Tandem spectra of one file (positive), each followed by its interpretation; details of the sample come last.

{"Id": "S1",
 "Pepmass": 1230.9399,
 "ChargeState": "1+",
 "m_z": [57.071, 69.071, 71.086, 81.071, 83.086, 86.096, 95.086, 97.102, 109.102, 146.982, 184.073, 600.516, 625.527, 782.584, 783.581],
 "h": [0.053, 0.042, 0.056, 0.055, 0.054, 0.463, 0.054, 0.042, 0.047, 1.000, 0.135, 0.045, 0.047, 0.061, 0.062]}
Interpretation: Low-mass fragments fit 95.086 C7H11+, 86.096 C5H12N+, 83.086 C6H11+, 81.071 C6H9+, 71.086 C5H11+, 57.071 C4H9+. RT = 5.6 min

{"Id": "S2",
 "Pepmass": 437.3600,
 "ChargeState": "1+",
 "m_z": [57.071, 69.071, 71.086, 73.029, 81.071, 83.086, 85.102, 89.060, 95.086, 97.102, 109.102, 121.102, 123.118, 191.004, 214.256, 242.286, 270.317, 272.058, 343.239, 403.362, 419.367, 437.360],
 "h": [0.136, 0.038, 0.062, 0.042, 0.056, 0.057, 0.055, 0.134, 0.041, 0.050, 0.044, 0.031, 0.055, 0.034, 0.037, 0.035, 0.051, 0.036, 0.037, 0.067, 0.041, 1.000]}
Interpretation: Low-mass fragments fit 123.118 C9H15+, 97.102 C7H13+, 95.086 C7H11+, 89.060 C4H9O2+, 85.102 C6H13+, 83.086 C6H11+, 81.071 C6H9+, 73.029 C3H5O2+, 71.086 C5H11+, 69.071 C5H9+, 57.071 C4H9+. Often a marker: 89.060 (polyethylene glycol unit); isomers are possible. RT = 5.8 min

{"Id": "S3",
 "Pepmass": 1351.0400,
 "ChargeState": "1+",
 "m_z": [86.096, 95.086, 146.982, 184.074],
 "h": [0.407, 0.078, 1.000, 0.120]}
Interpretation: Low-mass fragments fit 95.086 C7H11+, 86.096 C5H12N+. RT = 5.8 min

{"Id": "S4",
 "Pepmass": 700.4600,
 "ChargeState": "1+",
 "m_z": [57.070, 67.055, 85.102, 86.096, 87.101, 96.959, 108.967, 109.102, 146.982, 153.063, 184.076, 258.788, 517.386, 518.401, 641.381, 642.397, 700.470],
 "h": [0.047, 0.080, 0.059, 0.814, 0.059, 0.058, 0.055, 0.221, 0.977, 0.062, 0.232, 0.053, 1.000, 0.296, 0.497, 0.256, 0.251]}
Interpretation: Low-mass fragments fit 86.096 C5H12N+, 85.102 C6H13+, 67.055 C5H7+. RT = 5.9 min

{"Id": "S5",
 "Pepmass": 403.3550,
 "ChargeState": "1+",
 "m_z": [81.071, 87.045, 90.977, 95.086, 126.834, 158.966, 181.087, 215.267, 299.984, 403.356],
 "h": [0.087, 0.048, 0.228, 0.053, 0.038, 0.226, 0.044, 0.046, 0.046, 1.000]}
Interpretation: Low-mass fragments fit 95.086 C7H11+, 87.045 C4H7O2+, 81.071 C6H9+. RT = 6.0 min

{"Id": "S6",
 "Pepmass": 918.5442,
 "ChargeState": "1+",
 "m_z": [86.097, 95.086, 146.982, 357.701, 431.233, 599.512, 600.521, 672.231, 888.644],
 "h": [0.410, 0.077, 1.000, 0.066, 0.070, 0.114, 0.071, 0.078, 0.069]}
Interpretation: Low-mass fragments fit 95.086 C7H11+, 86.097 C5H12N+. Often a marker: 86.097 (leucine or isoleucine immonium); isomers are possible. RT = 6.2 min

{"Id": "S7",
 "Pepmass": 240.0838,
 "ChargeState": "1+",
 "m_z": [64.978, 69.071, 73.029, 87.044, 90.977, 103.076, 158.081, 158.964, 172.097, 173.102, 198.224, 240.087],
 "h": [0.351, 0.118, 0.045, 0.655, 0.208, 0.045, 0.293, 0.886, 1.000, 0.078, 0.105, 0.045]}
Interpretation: Low-mass fragments fit 87.044 C4H7O2+, 69.071 C5H9+. RT = 6.7 min

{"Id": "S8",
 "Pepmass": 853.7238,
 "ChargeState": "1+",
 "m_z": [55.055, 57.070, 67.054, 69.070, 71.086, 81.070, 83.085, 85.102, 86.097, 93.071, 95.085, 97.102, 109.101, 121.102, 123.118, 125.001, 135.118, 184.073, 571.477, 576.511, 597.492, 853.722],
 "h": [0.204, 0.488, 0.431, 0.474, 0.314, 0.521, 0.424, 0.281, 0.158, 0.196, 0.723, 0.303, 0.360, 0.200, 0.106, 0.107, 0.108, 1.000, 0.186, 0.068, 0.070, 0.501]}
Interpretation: Low-mass fragments fit 135.118 C10H15+, 123.118 C9H15+, 109.101 C8H13+, 97.102 C7H13+, 95.085 C7H11+, 93.071 C7H9+, 86.097 C5H12N+, 85.102 C6H13+, 83.085 C6H11+, 81.070 C6H9+, 71.086 C5H11+, 69.070 C5H9+, 67.054 C5H7+, 57.070 C4H9+, 55.055 C4H7+. RT = 6.8 min

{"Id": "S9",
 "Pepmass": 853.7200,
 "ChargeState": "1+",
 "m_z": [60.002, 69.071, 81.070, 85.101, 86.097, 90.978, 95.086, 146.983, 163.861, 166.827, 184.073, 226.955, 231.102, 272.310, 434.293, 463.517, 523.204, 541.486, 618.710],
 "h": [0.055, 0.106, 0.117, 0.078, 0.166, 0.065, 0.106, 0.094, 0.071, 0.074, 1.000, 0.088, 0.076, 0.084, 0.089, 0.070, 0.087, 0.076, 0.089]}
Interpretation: Low-mass fragments fit 95.086 C7H11+, 86.097 C5H12N+, 85.101 C6H13+, 81.070 C6H9+, 69.071 C5H9+. RT = 7.6 min

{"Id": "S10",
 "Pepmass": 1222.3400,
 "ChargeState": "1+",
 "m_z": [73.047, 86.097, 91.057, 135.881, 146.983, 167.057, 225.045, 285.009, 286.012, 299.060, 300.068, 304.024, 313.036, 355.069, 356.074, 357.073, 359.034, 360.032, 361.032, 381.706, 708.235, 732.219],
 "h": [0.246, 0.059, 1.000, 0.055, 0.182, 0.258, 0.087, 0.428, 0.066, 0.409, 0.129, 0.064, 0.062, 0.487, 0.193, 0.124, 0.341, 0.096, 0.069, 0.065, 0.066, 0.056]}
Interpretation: Reads as siloxane background ion. (p = 0.95). RT = 7.6 min

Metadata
Species: Homo sapiens
MS platform: Q Exactive
Preparation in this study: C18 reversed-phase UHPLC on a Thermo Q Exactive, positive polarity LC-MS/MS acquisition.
Method: C18 RP-UHPLC, positive mode, Q Exactive
Material: blood plasma
Dataset: ONR HumanStudy
Tags: Sleep
Accession: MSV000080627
